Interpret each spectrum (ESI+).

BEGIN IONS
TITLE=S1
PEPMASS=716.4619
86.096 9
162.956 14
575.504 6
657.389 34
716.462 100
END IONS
Likely the lipid PC 28:0 (C36H72NO8P, [M+K]+). Another ion of the same compound would help confirm this. Confidence 0.85.
Annotated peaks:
86.096 = C5H12N+
162.956 = C2H5KO4P+
657.389 = C33H63KO8P+ (C3H9N lost)
716.462 = C36H72KNO8P+ precursor

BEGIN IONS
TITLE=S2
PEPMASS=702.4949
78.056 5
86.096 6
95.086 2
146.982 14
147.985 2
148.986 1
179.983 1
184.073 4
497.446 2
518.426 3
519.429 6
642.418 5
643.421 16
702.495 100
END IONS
Ion formula probably C36H72NNaO8P+. What was isolated is the M+2 isotope of that ion. Confidence 0.81.

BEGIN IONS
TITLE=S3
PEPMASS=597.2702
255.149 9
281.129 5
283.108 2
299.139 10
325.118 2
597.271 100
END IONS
Ion formula C34H37N4O6+; adduct and structure open. This scan alone may not settle the call. Confidence 0.95.
Annotated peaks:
255.149 = C16H19N2O+
281.129 = C17H17N2O2+
283.108 = C16H15N2O3+
299.139 = C17H19N2O3+
325.118 = C18H17N2O4+
597.271 = C34H37N4O6+ precursor

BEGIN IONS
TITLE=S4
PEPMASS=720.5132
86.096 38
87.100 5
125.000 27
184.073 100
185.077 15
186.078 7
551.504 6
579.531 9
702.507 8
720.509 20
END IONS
Fragments with one fitting formula: 86.096 C5H12N+. Candidate ion formulas, none certain: C38H71N3NaO8+ (score 0.10, explains 80%).

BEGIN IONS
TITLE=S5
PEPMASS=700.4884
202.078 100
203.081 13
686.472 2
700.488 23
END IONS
Ion C36H72NNaO8P+, likely [M+Na]+ of C36H72NO8P; structure open. This scan alone may not settle the call. Confidence 0.91.

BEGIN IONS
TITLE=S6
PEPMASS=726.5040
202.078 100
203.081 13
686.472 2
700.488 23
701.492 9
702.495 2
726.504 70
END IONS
[M+Na]+ of PC 30:1, C38H74NO8P. This scan alone may not settle the call. Confidence 0.91.
Annotated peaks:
700.488 = C36H72NNaO8P+ (C2H2 lost)
726.504 = C38H74NNaO8P+ precursor

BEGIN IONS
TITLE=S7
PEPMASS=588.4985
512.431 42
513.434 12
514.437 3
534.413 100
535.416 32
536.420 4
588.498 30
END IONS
Ion formula C37H66NO4+; adduct and structure open. This scan alone may not settle the call. Much of the strong signal is not assigned to this ion.

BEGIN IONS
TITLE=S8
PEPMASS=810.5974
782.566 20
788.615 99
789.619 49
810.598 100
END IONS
Ion formula C44H86NNaO8P+; adduct and structure open. Another ion of the same compound would help confirm this. Much of the strong signal is not assigned to this ion.

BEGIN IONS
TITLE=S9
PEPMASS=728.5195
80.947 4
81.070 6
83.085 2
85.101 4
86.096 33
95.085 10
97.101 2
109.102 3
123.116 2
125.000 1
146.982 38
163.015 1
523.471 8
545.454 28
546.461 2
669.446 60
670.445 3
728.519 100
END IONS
Ion C38H76NNaO8P+, likely [M+Na]+ of C38H76NO8P; structure open. Likely class: Glycerophospholipids. Confidence 0.73.
Annotated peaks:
81.070 = C6H9+
85.101 = C6H13+
86.096 = C5H12N+
95.085 = C7H11+
109.102 = C8H13+
146.982 = C2H5NaO4P+
545.454 = C33H62NaO4+ (C5H14NO4P lost)
669.446 = C35H67NaO8P+ (C3H9N lost)
728.519 = C38H76NNaO8P+ precursor

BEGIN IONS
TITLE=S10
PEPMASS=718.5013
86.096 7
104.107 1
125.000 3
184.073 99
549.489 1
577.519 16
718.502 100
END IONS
Ion formula probably C38H73NO9P+. This scan alone may not settle the call. Confidence 0.77.
Annotated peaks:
86.096 = C5H12N+
184.073 = C5H15NO4P+
577.519 = C37H69O4+ (CH4NO5P lost)
718.502 = C38H73NO9P+ precursor

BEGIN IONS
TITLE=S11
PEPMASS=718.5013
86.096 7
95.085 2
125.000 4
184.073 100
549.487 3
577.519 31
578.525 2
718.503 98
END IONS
Ion formula probably C38H73NO9P+. This scan alone may not settle the call. Confidence 0.77.
Annotated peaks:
86.096 = C5H12N+
184.073 = C5H15NO4P+
577.519 = C37H69O4+ (CH4NO5P lost)
718.503 = C38H73NO9P+ precursor

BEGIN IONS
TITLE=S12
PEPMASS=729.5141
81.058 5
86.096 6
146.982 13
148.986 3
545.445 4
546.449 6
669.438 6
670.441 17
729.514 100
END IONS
Precursor loses C3H9N to 670.441. Fragments with one fitting formula: 86.096 C5H12N+.

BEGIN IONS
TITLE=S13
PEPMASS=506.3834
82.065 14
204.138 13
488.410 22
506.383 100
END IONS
Ion formula probably C30H52NO5+. This scan alone may not settle the call. Confidence 0.69.
Annotated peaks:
82.065 = C5H8N+
204.138 = C13H18NO+
506.383 = C30H52NO5+ precursor

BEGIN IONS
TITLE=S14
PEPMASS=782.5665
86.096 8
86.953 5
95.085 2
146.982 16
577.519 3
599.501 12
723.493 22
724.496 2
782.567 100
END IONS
Ion formula probably C42H82NNaO8P+. Confidence 0.85.
Annotated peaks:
86.096 = C5H12N+
95.085 = C7H11+
146.982 = C2H5NaO4P+
577.519 = C37H69O4+
599.501 = C37H68NaO4+ (C5H14NO4P lost)
723.493 = C39H73NaO8P+ (C3H9N lost)
782.567 = C42H82NNaO8P+ precursor

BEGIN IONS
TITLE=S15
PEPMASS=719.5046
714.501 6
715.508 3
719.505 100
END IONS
Ion formula probably C38H73NO9P+. What was isolated is the M+1 isotope of that ion.

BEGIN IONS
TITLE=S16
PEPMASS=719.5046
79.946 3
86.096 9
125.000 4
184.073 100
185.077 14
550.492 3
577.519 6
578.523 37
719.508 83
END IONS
Ion formula probably C38H73NO9P+. What was isolated is the M+1 isotope of that ion. Confidence 0.77.

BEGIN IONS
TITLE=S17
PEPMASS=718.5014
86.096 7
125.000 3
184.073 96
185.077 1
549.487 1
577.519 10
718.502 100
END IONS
Ion formula probably C38H73NO9P+. This scan alone may not settle the call. Confidence 0.77.
Annotated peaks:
86.096 = C5H12N+
184.073 = C5H15NO4P+
577.519 = C37H69O4+ (CH4NO5P lost)
718.502 = C38H73NO9P+ precursor

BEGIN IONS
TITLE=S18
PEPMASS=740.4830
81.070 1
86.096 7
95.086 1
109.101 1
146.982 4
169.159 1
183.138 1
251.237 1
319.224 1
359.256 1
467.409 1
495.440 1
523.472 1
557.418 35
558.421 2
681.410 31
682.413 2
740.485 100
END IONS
A weak lead: PC 30:2;O, C38H72NO9P, [M+Na]+. Confidence 0.87.
Annotated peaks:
86.096 = C5H12N+
146.982 = C2H5NaO4P+
681.410 = C35H63NaO9P+ (C3H9N lost)
740.485 = C38H72NNaO9P+ precursor

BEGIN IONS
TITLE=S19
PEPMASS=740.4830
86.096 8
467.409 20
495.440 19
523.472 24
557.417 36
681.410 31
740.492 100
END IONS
Precursor loses C3H9N to 681.410. Fragments with one fitting formula: 86.096 C5H12N+.
